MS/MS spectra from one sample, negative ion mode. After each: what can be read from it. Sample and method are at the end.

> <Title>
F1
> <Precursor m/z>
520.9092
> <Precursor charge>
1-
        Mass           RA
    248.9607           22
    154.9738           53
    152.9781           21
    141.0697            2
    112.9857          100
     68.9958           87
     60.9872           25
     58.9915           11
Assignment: Likely inorganic or metal-containing ion. Estimated probability 0.80. Elutes at 8.4 min. CE 60.

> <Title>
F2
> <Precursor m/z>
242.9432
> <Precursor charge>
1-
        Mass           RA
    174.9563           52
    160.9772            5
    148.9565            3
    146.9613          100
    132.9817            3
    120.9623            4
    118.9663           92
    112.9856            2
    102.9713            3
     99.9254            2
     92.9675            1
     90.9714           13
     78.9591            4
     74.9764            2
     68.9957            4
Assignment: Likely inorganic or metal-containing ion. Estimated probability 0.80. Elutes at 8.3 min. CE 60.

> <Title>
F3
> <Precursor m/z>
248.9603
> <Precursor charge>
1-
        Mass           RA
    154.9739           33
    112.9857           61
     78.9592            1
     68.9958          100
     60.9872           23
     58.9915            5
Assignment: Likely inorganic or metal-containing ion. Estimated probability 0.80. Elutes at 8.4 min. CE 60.

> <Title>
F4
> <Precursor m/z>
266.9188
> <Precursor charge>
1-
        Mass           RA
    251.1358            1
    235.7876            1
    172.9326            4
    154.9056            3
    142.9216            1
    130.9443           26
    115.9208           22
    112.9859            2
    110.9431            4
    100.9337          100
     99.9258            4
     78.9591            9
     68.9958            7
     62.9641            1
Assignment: Likely inorganic or metal-containing ion. Estimated probability 0.80. Elutes at 8.4 min. CE 60.

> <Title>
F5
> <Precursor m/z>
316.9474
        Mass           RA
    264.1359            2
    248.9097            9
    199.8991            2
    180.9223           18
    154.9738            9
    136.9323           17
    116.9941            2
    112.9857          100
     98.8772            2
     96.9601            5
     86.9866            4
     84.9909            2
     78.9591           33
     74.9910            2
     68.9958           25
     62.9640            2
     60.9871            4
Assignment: Likely inorganic or metal-containing ion. Estimated probability 0.80. Elutes at 8.3 min. CE 60.

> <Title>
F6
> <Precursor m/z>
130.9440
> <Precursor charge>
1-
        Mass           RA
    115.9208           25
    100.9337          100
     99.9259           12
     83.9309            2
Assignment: Likely inorganic or metal-containing ion. Estimated probability 0.80. Elutes at 8.4 min. CE 60.

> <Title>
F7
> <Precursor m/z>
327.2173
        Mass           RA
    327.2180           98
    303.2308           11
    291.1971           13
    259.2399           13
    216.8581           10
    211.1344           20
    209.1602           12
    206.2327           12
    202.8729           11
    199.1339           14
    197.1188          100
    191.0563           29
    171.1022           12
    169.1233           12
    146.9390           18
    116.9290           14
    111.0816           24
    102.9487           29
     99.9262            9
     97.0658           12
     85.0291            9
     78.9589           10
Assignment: Likely formula C18H32O5 ([M-H]-, ion C18H31O5-). Estimated probability 0.77. Elutes at 8.4 min. CE 60.
Peak formulas, by exact mass: 85.0291 C4H5O2-; 97.0658 C6H9O-; 111.0816 C7H11O-; 169.1233 C10H17O2-; 171.1022 C9H15O3-; 197.1188 C11H17O3-; 199.1339 C11H19O3-; 211.1344 C12H19O3-; 291.1971 C18H27O3- (loss of 2 H2O); 327.2180 C18H31O5- precursor

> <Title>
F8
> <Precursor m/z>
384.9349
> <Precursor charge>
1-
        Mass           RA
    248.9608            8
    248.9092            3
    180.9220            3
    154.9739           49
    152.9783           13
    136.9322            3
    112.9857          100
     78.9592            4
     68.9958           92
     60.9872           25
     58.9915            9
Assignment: Likely inorganic or metal-containing ion. Estimated probability 0.80. Elutes at 8.4 min. CE 60.

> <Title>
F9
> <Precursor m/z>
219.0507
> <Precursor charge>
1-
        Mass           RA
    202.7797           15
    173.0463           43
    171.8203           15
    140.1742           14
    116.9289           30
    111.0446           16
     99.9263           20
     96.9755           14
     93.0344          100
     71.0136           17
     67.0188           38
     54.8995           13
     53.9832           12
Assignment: Composition C8H11O7-; not identified further. Class: Organooxygen compounds. A better scan would help confirm this. Estimated probability 0.97. Elutes at 8.3 min. CE 60.
Peak formulas, by exact mass: 67.0188 C4H3O-; 71.0136 C3H3O2-; 93.0344 C6H5O-; 111.0446 C6H7O2-; 173.0463 C7H9O5- (loss of CH2O2)

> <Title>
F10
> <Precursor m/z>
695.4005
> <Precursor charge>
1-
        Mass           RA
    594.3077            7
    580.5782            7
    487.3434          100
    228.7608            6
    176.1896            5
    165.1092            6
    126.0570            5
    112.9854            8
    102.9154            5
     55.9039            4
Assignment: Tentative composition C37H59O12-. Class: Prenol lipids. Estimated probability 0.84. Elutes at 8.4 min. CE 60.
Candidates for C36H58O10 [M+HCOO]-, with the chance of each: Pedunculoside, CC1CCC2(C(=O)OC3OC(CO)C(O)C(O)C3O)CCC3(C)C(=CCC4C5(C)CCC(O)C(C)(CO)C5CCC43C)C2C1(C)O: 12%; none of these: 88%
Peak formulas, by exact mass: 487.3434 C30H47O5-

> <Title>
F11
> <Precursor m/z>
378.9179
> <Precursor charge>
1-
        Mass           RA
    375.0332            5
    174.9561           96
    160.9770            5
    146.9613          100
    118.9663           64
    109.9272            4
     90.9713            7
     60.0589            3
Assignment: Likely inorganic or metal-containing ion. Estimated probability 0.80. Elutes at 8.3 min. CE 60.

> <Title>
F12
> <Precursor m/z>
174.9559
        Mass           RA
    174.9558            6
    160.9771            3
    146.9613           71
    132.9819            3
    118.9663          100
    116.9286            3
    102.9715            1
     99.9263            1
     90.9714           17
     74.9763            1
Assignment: Likely calcium adduct ion: CaC3H3O6-. Estimated probability 0.89. Elutes at 8.4 min. CE 60.

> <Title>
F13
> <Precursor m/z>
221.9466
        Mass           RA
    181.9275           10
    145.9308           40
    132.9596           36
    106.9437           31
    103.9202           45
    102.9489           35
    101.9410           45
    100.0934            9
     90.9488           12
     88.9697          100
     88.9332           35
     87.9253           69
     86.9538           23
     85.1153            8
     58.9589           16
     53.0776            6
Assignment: Likely inorganic or metal-containing ion. Estimated probability 0.80. Elutes at 8.4 min. CE 60.

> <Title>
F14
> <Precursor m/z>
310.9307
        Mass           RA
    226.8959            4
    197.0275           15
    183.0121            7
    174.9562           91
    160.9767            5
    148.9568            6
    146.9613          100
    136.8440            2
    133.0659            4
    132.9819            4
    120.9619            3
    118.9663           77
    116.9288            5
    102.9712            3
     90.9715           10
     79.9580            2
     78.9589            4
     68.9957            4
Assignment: Likely inorganic or metal-containing ion. Estimated probability 0.80. Elutes at 8.4 min. CE 60.

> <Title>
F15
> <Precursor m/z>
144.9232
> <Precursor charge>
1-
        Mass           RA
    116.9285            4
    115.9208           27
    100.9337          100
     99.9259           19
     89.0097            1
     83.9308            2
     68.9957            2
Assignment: Likely inorganic or metal-containing ion. Estimated probability 0.80. Elutes at 8.4 min. CE 60.

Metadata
Organism or sample type: Quercus ilex
Mass spectrometer: Thermo Q Exactive Orbitrap
Sample: treatment: control (watered, not inoculated); method: negative mode; time: day 12; material: leaf; chromatography: Reversed phase; ACQUITY UPLC BEH C18 (100 x 2.1mm,1.7um)
Project: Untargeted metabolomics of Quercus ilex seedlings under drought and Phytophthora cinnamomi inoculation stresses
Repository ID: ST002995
